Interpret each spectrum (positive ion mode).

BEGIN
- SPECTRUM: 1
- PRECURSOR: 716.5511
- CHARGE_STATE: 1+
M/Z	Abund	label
97.1011	7	C7H13+
111.1168	4	C8H15+
117.0909	13	C6H13O2+
131.0701	5	C6H11O3+
133.0856	100	C6H13O3+
175.0964	3
177.1117	24	C8H17O4+
184.0730	14	C9H12O4+•
END
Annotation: [M+NH4]+ of C36H74O12; a weak lead is CCCCCCCCCCCCCCOCCOCCOCCOCCOCCOCCOCCOCCOCCOCCOCCO or something close to it. Retention time: 1150 s.
Ranked candidates for C36H74O12 [M+NH4]+: CCCCCCCCCCCCCCOCCOCCOCCOCCOCCOCCOCCOCCOCCOCCOCCO, p=0.52 | something else, p=0.48

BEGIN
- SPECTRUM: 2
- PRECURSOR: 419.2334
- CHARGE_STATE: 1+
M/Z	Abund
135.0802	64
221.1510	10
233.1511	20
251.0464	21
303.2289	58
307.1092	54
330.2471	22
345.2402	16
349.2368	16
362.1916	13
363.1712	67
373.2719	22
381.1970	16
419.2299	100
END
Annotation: Precursor loses C4H8 to 363.1712. By mass alone: 135.0802 C9H11O+. Retention time: 1155 s.

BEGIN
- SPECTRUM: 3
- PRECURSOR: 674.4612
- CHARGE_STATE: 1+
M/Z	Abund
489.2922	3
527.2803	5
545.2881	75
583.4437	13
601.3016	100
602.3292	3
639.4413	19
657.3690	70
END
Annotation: Ion formula probably C39H64NO8+. A better scan would help confirm this. Some main peaks are unassigned, so the spectrum may be mixed. Retention time: 1159 s.

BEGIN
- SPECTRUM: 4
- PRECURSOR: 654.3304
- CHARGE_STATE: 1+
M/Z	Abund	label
184.0712	3
337.0239	3
393.0855	3
459.0197	3
469.1153	4	C21H27O8P2+
525.1808	26	C25H35O8P2+
581.2411	100	C29H43O8P2+ (loss of C4H11N)
637.3063	22	C33H51O8P2+ (loss of NH3)
END
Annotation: Ion formula probably C33H54NO8P2+. Retention time: 1159 s.
Ranked candidates for C33H50O8P2 [M+NH4]+: CC(C)(C)c1ccc(OP2(=O)OCC3(CO2)COP(=O)(Oc2ccc(C(C)(C)C)cc2C(C)(C)C)OC3)c(C(C)(C)C)c1, p=0.33 | something else, p=0.67

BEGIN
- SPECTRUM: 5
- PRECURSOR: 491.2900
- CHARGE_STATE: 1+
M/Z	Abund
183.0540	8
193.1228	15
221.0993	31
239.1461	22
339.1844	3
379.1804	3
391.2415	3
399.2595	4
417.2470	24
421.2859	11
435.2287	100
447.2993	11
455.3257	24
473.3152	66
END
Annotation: Precursor loses CO2 to 447.2993, C4H8 to 435.2287. Retention time: 1160 s.

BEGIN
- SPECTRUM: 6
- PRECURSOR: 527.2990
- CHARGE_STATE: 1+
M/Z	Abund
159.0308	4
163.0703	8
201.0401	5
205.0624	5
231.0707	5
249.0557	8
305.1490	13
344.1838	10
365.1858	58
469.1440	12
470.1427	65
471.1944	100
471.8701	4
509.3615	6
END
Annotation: Ion formula probably C31H43O7+. A better scan would help confirm this. Some main peaks are unassigned, so the spectrum may be mixed. Retention time: 1162 s.

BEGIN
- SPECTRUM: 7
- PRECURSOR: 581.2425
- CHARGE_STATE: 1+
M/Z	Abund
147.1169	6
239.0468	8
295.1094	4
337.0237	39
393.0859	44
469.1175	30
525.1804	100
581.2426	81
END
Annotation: Precursor loses C4H8 to 525.1804. By mass alone: 147.1169 C11H15+. Retention time: 1164 s.

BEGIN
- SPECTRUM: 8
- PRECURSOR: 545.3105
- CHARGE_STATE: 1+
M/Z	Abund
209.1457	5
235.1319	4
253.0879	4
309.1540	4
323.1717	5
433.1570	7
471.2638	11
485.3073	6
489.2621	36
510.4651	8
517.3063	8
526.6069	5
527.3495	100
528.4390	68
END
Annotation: Ion formula probably C31H45O8+. This ion alone may not settle the call. Some main peaks are unassigned, so the spectrum may be mixed. Retention time: 1165 s.

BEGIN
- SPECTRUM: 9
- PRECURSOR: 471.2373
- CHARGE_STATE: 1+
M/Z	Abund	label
107.0491	42	C7H7O+
149.0595	21	C9H9O2+
159.0803	10	C11H11O+
163.1116	100	C11H15O+
201.0909	3
205.1219	6	C13H17O2+
249.1118	4	C14H17O4+
270.2788	4
309.1329	25	C16H21O6+
365.1953	3
414.0578	5
415.0599	4
415.1740	8	C23H27O7+ (loss of C4H8)
471.2368	89	precursor
END
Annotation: C27H35O7+; most likely C27H34O7 as [M+H]+. No structure assigned. Retention time: 1166 s.
Ranked candidates for C27H34O7 [M+H]+: CC(C)(C)c1cc(CCC(=O)OCC2(COC(=O)CCc3ccc(O)cc3)COC2)ccc1O (in silico), p=0.17 | something else, p=0.83

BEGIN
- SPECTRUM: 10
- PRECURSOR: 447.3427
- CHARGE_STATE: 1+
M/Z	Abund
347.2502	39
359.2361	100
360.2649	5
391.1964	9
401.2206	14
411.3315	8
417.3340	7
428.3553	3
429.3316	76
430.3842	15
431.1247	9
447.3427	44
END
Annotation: Ion formula probably C26H48NaO4+. A better scan would help confirm this. Some main peaks are unassigned, so the spectrum may be mixed. Retention time: 1184 s.

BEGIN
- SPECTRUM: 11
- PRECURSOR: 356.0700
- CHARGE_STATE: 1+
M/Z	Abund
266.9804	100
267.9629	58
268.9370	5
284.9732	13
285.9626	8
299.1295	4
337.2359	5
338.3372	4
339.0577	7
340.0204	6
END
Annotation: Reads as inorganic or metal-containing ion. A better scan would help confirm this. Retention time: 1185 s.

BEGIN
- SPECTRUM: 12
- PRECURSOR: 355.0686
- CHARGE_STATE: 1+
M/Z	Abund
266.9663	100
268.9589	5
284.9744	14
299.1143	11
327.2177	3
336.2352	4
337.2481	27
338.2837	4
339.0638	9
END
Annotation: Reads as inorganic or metal-containing ion. A better scan would help confirm this. Retention time: 1187 s.

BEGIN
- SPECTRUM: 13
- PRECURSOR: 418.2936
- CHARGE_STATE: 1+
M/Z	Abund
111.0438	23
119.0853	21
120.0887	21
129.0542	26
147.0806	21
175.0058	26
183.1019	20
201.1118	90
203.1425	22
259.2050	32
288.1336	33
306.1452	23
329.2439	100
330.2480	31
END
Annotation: Ion formula probably C25H40NO4+. A better scan would help confirm this. Retention time: 1189 s.

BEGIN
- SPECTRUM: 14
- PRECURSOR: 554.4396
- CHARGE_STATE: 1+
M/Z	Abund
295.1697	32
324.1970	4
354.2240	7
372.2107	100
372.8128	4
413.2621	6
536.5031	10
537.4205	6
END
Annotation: Ion formula probably C32H60NO6+. A better scan would help confirm this. Some main peaks are unassigned, so the spectrum may be mixed. Retention time: 1196 s.

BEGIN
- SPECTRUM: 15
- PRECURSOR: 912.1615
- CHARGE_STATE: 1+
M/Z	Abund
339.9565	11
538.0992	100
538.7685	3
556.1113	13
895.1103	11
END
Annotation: [M+H]+ of C27H44N7O20P3S; best candidate, uncertain: 3-Hydroxy-3-methylglutaryl-CoA, CC(O)(CC(=O)O)CC(=O)SCCNC(=O)CCNC(=O)C(O)C(C)(C)COP(=O)(O)OP(=O)(O)OCC1OC(n2cnc3c(N)ncnc32)C(O)C1OP(=O)(O)O. Retention time: 1197 s.
Ranked candidates for C27H44N7O20P3S [M+H]+: 3-Hydroxy-3-methylglutaryl-CoA, CC(O)(CC(=O)O)CC(=O)SCCNC(=O)CCNC(=O)C(O)C(C)(C)COP(=O)(O)OP(=O)(O)OCC1OC(n2cnc3c(N)ncnc32)C(O)C1OP(=O)(O)O, p=0.56 | something else, p=0.44

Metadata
Sample origin: Homo sapiens
Instrument: LTQ Orbitrap Velos
Preparation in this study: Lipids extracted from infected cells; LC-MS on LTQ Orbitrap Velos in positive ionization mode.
Dose: MOI 5
Treatment: icSARS-CoV delta ORF6 mutant infection
Strain: 2B4
Material: cells
Time: 48 h post-infection
Method: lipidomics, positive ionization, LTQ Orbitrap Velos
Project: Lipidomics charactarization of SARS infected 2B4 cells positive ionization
